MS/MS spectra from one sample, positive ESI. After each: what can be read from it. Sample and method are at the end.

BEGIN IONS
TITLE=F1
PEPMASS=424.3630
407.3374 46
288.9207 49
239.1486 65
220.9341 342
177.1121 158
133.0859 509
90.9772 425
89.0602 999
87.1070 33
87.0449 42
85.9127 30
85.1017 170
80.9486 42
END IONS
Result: [M+NH4]+ of C22H46O6; a weak lead is Laureth-5, CCCCCCCCCCCCOCCOCCOCCOCCOCCO or something close to it. Class: Organooxygen compounds. (p = 0.57). tR 2.8 min.
Peaks:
  407.3374 C22H47O6+ loss of NH3
  87.0449 C4H7O2+
  85.1017 C6H13+
Possible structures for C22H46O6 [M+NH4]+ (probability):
  Laureth-5, CCCCCCCCCCCCOCCOCCOCCOCCOCCO, p=57%
  CCCCCCCCCCC(C)OCCOCCOCCOCCOCCO, p=11%
  not listed, p=32%

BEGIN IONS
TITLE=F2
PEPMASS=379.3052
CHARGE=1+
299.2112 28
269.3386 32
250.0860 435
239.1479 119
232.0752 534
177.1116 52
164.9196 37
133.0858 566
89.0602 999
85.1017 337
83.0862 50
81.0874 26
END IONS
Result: Tentative composition C20H43O6+. This ion alone may not settle the call. (p = 0.69). tR 2.8 min.
Peaks:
  133.0858 C6H13O3+
  89.0602 C4H9O2+
  85.1017 C6H13+
  83.0862 C6H11+

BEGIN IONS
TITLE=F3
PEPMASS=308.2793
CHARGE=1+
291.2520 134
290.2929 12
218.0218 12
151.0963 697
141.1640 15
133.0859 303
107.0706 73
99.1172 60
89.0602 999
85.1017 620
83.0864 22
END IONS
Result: [M+NH4]+ of C16H34O4; a weak lead is 2-[2-(2-decoxyethoxy)ethoxy]ethanol, CCCCCCCCCCOCCOCCOCCO or something close to it. Class: Organooxygen compounds. (p = 0.52). tR 2.8 min.
Peaks:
  151.0963 C6H15O4+
  107.0706 C4H11O3+
  99.1172 C7H15+
  85.1017 C6H13+
Possible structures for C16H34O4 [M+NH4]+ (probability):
  2-[2-(2-decoxyethoxy)ethoxy]ethanol, CCCCCCCCCCOCCOCCOCCO, p=44%
  2-[2-[2-(8-methylnonoxy)ethoxy]ethoxy]ethanol, CC(C)CCCCCCCOCCOCCOCCO, p=11%
  not listed, p=45%

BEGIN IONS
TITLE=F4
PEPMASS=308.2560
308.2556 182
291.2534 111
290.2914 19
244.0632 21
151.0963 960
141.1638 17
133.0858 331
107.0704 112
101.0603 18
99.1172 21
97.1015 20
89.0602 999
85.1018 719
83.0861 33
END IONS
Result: Likely Pentadecanoyl Ethanolamide, CCCCCCCCCCCCCCC(=O)NCCO or a close isomer (C17H35NO2, [M+Na]+). This ion alone may not settle the call. (p = 0.75). tR 2.9 min.
Peaks:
  308.2556 C17H35NNaO2+ precursor
  85.1018 C6H13+

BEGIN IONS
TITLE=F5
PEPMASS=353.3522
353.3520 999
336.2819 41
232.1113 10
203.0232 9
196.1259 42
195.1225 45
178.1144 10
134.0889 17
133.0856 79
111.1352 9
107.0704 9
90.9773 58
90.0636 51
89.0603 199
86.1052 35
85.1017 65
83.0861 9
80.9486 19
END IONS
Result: Low-mass fragments fit 89.0603 C4H9O2+, 85.1017 C6H13+. tR 2.9 min.

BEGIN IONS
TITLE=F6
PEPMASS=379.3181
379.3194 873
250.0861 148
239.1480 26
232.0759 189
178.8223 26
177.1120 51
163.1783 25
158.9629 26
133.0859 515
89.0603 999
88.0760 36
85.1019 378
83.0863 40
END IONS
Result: Tentative composition C22H44NaO3+. (p = 0.59). tR 2.9 min.
Peaks:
  379.3194 C22H44NaO3+ precursor
  85.1019 C6H13+
  83.0863 C6H11+

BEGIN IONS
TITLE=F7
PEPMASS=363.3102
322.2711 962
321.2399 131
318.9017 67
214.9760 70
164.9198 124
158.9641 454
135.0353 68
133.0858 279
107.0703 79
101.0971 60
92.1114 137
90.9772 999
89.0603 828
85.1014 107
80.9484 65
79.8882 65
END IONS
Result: Low-mass fragments fit 107.0703 C4H11O3+, 89.0603 C4H9O2+, 85.1014 C6H13+. tR 2.9 min.

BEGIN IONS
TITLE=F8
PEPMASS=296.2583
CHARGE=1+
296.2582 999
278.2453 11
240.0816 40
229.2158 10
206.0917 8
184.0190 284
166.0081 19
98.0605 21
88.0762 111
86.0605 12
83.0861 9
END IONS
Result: Low-mass fragments fit 98.0605 C5H8NO+, 88.0762 C4H10NO+. tR 3.0 min.

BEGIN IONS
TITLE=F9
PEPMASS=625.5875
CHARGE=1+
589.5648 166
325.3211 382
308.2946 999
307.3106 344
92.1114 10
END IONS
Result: Composition C38H77N2O4+; not identified further. tR 3.0 min.

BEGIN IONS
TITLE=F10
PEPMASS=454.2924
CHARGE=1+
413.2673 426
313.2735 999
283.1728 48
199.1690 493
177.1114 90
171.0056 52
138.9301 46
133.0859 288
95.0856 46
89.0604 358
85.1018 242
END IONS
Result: Composition C21H45NO7P+; not identified further. Class: Glycerophospholipids. (p = 1.00). tR 3.0 min.
Peaks:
  413.2673 C19H42O7P+ loss of C2H3N
  199.1690 C12H23O2+
  171.0056 C3H8O6P+
  133.0859 C6H13O3+
  95.0856 C7H11+
  89.0604 C4H9O2+
  85.1018 C6H13+

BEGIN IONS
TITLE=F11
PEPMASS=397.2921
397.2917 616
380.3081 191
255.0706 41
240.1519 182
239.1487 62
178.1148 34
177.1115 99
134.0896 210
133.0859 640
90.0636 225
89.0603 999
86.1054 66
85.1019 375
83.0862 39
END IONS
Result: Low-mass fragments fit 89.0603 C4H9O2+, 85.1019 C6H13+. tR 3.1 min.

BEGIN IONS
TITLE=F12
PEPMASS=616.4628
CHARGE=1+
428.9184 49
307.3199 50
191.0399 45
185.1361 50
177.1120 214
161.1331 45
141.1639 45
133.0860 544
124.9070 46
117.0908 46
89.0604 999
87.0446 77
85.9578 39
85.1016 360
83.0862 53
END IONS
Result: [M+NH4]+ of C30H62O11; a weak lead is CCCCCCCCCCOCCOCCOCCOCCOCCOCCOCCOCCOCCOCCO or something close to it. Class: Organooxygen compounds. (p = 0.52). tR 3.1 min.
Peaks:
  177.1120 C8H17O4+
  161.1331 C12H17+
  141.1639 C10H21+
  133.0860 C6H13O3+
  117.0908 C6H13O2+
  89.0604 C4H9O2+
  87.0446 C4H7O2+
  85.1016 C6H13+
  83.0862 C6H11+
Possible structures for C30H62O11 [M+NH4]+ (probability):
  CCCCCCCCCCOCCOCCOCCOCCOCCOCCOCCOCCOCCOCCO, p=36%
  not listed, p=64%

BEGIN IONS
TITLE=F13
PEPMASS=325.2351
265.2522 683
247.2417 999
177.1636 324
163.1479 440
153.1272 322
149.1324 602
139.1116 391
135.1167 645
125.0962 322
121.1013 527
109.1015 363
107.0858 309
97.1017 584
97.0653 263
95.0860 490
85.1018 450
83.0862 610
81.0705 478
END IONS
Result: Low-mass fragments fit 125.0962 C8H13O+, 121.1013 C9H13+, 109.1015 C8H13+, 107.0858 C8H11+, 97.1017 C7H13+, 97.0653 C6H9O+, 95.0860 C7H11+, 85.1018 C6H13+, 83.0862 C6H11+, 81.0705 C6H9+. tR 3.1 min.

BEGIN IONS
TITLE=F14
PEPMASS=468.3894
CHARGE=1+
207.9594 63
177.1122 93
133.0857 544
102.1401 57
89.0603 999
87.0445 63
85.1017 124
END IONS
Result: C24H54NO7+; most likely C24H50O7 as [M+NH4]+. No structure assigned. Class: Organooxygen compounds. (p = 0.85). tR 3.2 min.
Peaks:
  87.0445 C4H7O2+
  85.1017 C6H13+
Possible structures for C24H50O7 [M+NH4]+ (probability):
  Hexaethylene glycol monododecyl ether, CCCCCCCCCCCCOCCOCCOCCOCCOCCOCCO, p=15%
  CCCCCCCCCCC(C)OCCOCCOCCOCCOCCOCCO (in silico), p=5%
  CCCCCCCC(CCCC)OCCOCCOCCOCCOCCOCCO, p=4%
  not listed, p=76%

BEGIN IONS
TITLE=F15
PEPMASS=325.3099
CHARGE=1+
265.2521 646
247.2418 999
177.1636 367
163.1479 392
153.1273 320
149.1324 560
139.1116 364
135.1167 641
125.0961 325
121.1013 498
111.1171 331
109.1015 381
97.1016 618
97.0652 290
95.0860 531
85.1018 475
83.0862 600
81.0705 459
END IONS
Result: Composition C21H41O2+; not identified further. Class: Fatty Acyls. (p = 1.00). tR 3.2 min.
Peaks:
  177.1636 C13H21+
  163.1479 C12H19+
  153.1273 C10H17O+
  149.1324 C11H17+
  139.1116 C9H15O+
  135.1167 C10H15+
  125.0961 C8H13O+
  121.1013 C9H13+
  111.1171 C8H15+
  109.1015 C8H13+
  97.1016 C7H13+
  97.0652 C6H9O+
  95.0860 C7H11+
  85.1018 C6H13+
  83.0862 C6H11+
  81.0705 C6H9+

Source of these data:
Organism or sample type: Homo sapiens
Acquired on: Exactive (Thermo Scientific)
Preparation in this study: Lipids extracted from cells, resuspended in chloroform/methanol 2:1; Ultimate 3000 UHPLC, Accucore C18 reverse phase column, Q Exactive Orbitrap, positive ESI, m/z 250-1800.
Treatment: untreated control
Material: hepatoma cells
Extract: chloroform/methanol
Strain: HepG2
Study: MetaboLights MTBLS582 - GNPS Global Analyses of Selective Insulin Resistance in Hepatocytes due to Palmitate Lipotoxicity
